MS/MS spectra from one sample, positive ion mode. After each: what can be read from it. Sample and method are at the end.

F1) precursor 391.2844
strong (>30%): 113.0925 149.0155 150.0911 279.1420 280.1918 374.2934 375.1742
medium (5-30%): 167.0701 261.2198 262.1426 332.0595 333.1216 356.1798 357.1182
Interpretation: Best ion formula, uncertain: C24H39O4+. This scan alone may not settle the call. Some main peaks are unassigned, so the spectrum may be mixed. Observed at 1839 s.

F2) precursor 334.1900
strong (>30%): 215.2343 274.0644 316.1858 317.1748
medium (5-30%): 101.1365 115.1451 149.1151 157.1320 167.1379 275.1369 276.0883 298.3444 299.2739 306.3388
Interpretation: Unknown. Observed at 1856 s.

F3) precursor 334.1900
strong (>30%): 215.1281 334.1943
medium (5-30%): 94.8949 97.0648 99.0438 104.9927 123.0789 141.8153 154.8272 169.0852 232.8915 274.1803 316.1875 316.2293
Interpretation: Low-mass fragments fit 97.0648 C6H9O+. Observed at 1842 s.

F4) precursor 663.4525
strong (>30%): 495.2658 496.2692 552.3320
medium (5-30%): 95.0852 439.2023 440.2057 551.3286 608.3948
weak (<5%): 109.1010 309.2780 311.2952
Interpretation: [M+H]+ of C42H63O4P, probably Tris(2,4-di-tert-butylphenyl)phosphate, CC(C)(C)c1ccc(OP(=O)(Oc2ccc(C(C)(C)C)cc2C(C)(C)C)Oc2ccc(C(C)(C)C)cc2C(C)(C)C)c(C(C)(C)C)c1. Observed at 1843 s.

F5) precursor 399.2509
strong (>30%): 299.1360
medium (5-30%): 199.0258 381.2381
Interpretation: Composition C18H40O7P+; not identified further. This scan alone may not settle the call. Some main peaks are unassigned, so the spectrum may be mixed. Observed at 1852 s.

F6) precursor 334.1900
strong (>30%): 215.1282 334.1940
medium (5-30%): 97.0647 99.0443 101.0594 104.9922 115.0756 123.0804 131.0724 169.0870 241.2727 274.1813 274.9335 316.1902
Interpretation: Low-mass fragments fit 123.0804 C8H11O+, 115.0756 C6H11O2+, 99.0443 C5H7O2+. Observed at 1855 s.

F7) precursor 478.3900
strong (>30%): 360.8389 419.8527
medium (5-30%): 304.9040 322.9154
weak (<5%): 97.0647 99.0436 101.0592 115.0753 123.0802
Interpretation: Best ion formula, uncertain: C29H52NO4+. This scan alone may not settle the call. Some main peaks are unassigned, so the spectrum may be mixed. Observed at 1853 s.

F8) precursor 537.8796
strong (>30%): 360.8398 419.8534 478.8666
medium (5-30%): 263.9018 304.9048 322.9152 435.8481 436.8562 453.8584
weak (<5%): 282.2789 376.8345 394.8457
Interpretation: Likely inorganic or metal-containing ion. Observed at 1847 s.

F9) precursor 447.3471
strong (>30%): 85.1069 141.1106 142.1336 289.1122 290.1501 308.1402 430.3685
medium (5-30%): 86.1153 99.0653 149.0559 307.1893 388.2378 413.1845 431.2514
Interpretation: Best ion formula, uncertain: C28H47O4+. Some main peaks are unassigned, so the spectrum may be mixed. Observed at 1850 s.

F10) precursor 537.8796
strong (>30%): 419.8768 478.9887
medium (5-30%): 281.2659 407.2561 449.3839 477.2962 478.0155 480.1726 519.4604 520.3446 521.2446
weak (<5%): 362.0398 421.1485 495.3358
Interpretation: Likely inorganic or metal-containing ion. This scan alone may not settle the call. Observed at 1848 s.

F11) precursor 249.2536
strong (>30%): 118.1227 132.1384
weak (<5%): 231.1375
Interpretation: Low-mass fragments fit 132.1384 C7H18NO+, 118.1227 C6H16NO+. Observed at 1850 s.

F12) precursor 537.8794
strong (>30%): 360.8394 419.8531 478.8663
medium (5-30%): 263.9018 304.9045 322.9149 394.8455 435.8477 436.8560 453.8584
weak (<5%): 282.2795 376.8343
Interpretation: Likely inorganic or metal-containing ion. Observed at 1864 s.

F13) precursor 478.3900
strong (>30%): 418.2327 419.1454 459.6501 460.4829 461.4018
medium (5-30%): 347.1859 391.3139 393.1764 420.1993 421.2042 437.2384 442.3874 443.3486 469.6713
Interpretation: Best ion formula, uncertain: C29H52NO4+. This scan alone may not settle the call. Observed at 1854 s.

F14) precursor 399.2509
strong (>30%): 199.0731 [C6H16O5P+]
medium (5-30%): 98.9840 [H4O4P+] 101.0959 [C6H13O+ (*CCOCCCC)] 143.0105 [C2H8O5P+] 213.0549 243.0994 [C8H20O6P+] 267.1208 296.2948 299.1621 [C12H28O6P+ (*OP(=O)(OCCOCCCC)OCCOCCCC)] 353.3206 381.3158
weak (<5%): 124.9999 [C2H6O4P+] 195.0994
Interpretation: [M+H]+ of C18H39O7P, probably Tri(butoxyethyl)phosphate, CCCCOCCOP(=O)(OCCOCCCC)OCCOCCCC. Class: Organic phosphoric acids and derivatives. Observed at 1852 s.
Structure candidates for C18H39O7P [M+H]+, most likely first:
  Tri(butoxyethyl)phosphate, CCCCOCCOP(=O)(OCCOCCCC)OCCOCCCC 0.89
  other 0.11

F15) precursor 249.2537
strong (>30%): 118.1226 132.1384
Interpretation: Low-mass fragments fit 132.1384 C7H18NO+, 118.1226 C6H16NO+. Observed at 1866 s.

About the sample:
Organism: Homo sapiens
MS platform: LTQ Velos ETD
Material: blood plasma
Method: LC-MS/MS lipidomics, positive mode
Clinical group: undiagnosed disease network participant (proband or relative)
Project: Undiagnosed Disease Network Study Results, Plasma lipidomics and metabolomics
